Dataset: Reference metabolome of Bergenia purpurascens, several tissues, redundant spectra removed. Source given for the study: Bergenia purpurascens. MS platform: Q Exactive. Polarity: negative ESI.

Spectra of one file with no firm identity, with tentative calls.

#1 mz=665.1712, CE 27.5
strong (>30%): 191.0560 [C7H11O6-]
medium (5-30%): 85.0295 [C4H5O2-] 353.0876 [C16H17O9-]
weak (<5%): 93.0345 192.0595
Best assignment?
Ion C30H33O17-, likely [M-H]- of C30H34O17; structure open.

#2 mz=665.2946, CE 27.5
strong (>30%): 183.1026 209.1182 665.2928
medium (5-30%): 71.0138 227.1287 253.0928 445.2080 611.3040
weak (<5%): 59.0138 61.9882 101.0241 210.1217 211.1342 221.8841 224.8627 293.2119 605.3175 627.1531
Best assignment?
Fragments with one fitting formula: 71.0138 C3H3O2-. Formula: undetermined. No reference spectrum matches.

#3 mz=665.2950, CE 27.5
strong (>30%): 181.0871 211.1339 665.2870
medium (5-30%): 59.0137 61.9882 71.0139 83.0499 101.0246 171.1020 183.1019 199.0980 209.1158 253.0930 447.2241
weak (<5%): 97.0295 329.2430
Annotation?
Fragments with one fitting formula: 101.0246 C4H5O3-, 83.0499 C5H7O-, 71.0139 C3H3O2-, 59.0137 C2H3O2-. Formula: undetermined. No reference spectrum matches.

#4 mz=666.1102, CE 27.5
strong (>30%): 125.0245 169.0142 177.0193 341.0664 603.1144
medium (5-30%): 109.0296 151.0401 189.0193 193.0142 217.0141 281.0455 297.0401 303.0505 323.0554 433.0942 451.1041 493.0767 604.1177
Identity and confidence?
Ranked ion formulas (unconfirmed): C31H24NO16- 0.86. The first would be C31H25NO16 as [M-H]-. Under C31H24NO16-: fragments: 493.0767 C25H17O11-, 451.1041 C24H19O9-, 433.0942 C24H17O8-, 341.0664 C18H13O7-, 323.0554 C18H11O6-, 303.0505 C15H11O7-, 297.0401 C16H9O6-, 281.0455 C16H9O5-, 193.0142 C9H5O5-, 177.0193 C9H5O4-, 169.0142 C7H5O5-, 151.0401 C8H7O3-, 125.0245 C6H5O3-, 109.0296 C6H5O2-. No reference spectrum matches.

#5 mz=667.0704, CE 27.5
strong (>30%): 125.0244 [C6H5O3-] 169.0142 [C7H5O5-] 631.0930 [C28H23O17- (loss of HCl)]
medium (5-30%): 95.0139 [C5H3O2-] 123.0088 124.0169 [C6H4O3-•] 166.9982 168.0065 192.0064 193.0144 [C9H5O5-] 207.0299 [C10H7O5-] 234.0173 249.0402 [C12H9O6-] 479.0831 [C21H19O13-] 632.0992
weak (<5%): 59.0137 [C2H3O2-] 190.0271 276.0268
What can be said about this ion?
Ion formula probably C28H24ClO17-.

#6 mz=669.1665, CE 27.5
strong (>30%): 191.0561 [C7H11O6-]
medium (5-30%): 85.0295 [C4H5O2-] 135.0452 [C8H7O2-] 353.0875 [C16H17O9-]
weak (<5%): 93.0345 153.0193 [C7H5O4-] 161.0246 179.0349 192.0599 341.0863 375.0697
Identity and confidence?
Ion formula probably C29H33O18-.

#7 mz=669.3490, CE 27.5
strong (>30%): 209.1182 [C12H17O3-] 223.1339 [C13H19O3-]
medium (5-30%): 227.1289 [C12H19O4-] 253.0930 [C9H17O8-]
weak (<5%): 59.0137 [C2H3O2-] 71.0138 83.0502 [C5H7O-] 101.0243 163.1127 165.1288 195.1391 [C12H19O2-] 205.1232 [C13H17O2-] 210.1216 224.1369 235.0825 445.2070 459.2231
Identity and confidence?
Ion formula probably C34H53O13-.

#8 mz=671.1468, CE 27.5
strong (>30%): 192.0064 193.0140 [C9H5O5-] 479.0829 [C21H19O13-]
medium (5-30%): 111.0087 [C5H3O3-] 125.0244 [C6H5O3-] 169.0144 [C7H5O5-] 191.0196 [C6H7O7-] 191.0558 [C7H11O6-] 207.0297 [C10H7O5-] 211.0246 [C9H7O6-] 480.0855
weak (<5%): 124.0167 194.0203 234.0169 235.0250 [C11H7O6-] 271.0465 312.0485 313.0550
What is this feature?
Ion C28H31O19-, likely [M+HCOO]- of C27H30O17; structure open.

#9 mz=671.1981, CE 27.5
strong (>30%): 125.0245 [C6H5O3-] 169.0143 [C7H5O5-] 671.1980 [C33H35O15- (precursor)]
medium (5-30%): 71.0138 [C3H3O2-] 107.0138 123.0088 124.0166 [C6H4O3-•] 136.0167 [C7H4O3-•] 151.0036 151.0400 [C8H7O3-] 313.0566 [C13H13O9-]
weak (<5%): 59.0138 [C2H3O2-] 97.0294 109.0295 137.0248 [C7H5O3-] 140.0115 168.0067 183.0301 [C8H7O5-]
Annotation?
Tentatively COc1cc(C2OCC3C(c4ccc(OC5OC(COC(=O)c6cc(O)c(O)c(O)c6)C(O)C(O)C5O)c(OC)c4)OCC23)ccc1O or a related isomer (C33H36O15, [M-H]-).
Candidates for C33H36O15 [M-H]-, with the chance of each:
COc1cc(C2OCC3C(c4ccc(OC5OC(COC(=O)c6cc(O)c(O)c(O)c6)C(O)C(O)C5O)c(OC)c4)OCC23)ccc1O, p=0.38
something else, p=0.62

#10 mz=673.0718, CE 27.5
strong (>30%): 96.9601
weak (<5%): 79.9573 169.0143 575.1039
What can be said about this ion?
Likely inorganic or metal-containing ion.

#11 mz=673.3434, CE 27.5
strong (>30%): 209.1181 [C12H17O3-]
medium (5-30%): 227.1287 [C12H19O4-] 253.0927 [C9H17O8-]
weak (<5%): 59.0137 83.0502 163.1128 210.1215
Annotation?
Probably MGDG 24:4;O4, C33H54O14, as [M-H]-.

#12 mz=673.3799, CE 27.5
strong (>30%): 211.1339 [C12H19O3-]
medium (5-30%): 71.0138 [C3H3O2-] 183.1388 [C11H19O2-] 209.1180 [C12H17O3-] 212.1371 227.1288 [C12H19O4-] 447.2231 [C21H35O10-]
weak (<5%): 59.0137 61.9883 101.0243 207.1022 225.1136 235.0821 253.0932 [C9H17O8-]
What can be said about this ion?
Ion formula probably C34H57O13-.

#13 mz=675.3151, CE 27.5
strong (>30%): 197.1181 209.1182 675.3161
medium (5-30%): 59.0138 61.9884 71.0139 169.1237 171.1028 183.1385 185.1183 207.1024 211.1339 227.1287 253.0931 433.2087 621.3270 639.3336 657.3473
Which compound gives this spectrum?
Fragments with one fitting formula: 171.1028 C9H15O3-, 169.1237 C10H17O2-, 71.0139 C3H3O2-, 59.0138 C2H3O2-. Formula: undetermined. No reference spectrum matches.

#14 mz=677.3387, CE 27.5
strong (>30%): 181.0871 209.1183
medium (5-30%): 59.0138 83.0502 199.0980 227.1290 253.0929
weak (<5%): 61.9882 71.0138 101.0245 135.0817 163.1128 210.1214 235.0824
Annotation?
Ranked ion formulas (unconfirmed): C32H53O15- 0.88. Under C32H53O15-: fragment formulas: 253.0929 C9H17O8-, 227.1290 C12H19O4-, 209.1183 C12H17O3-, 199.0980 C10H15O4-, 181.0871 C10H13O3-, 83.0502 C5H7O-, 59.0138 C2H3O2-. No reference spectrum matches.

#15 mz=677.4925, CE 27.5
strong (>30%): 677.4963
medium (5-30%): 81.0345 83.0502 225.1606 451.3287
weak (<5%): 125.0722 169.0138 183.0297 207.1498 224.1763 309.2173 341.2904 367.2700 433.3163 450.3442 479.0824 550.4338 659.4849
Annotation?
Fragments with one fitting formula: 125.0722 C6H9N2O-, 83.0502 C5H7O-, 81.0345 C5H5O-. Formula: undetermined. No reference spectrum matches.
